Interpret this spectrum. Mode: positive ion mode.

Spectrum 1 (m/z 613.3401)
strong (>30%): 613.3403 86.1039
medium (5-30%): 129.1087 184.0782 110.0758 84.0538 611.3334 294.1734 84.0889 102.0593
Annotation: Not annotated. RT 143 s.

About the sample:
Sample origin: Mus musculus
Mass spectrometer: impact
Study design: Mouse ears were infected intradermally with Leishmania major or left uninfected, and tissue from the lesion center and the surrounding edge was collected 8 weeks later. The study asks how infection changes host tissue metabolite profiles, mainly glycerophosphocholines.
This injection: time: 8 weeks post-infection; treatment: Leishmania major infection; material: ear tissue, lesion site or matched center; extract: organic (dichloromethane:methanol 3:1)
Title: Leishmania major ear infection Apr 2017
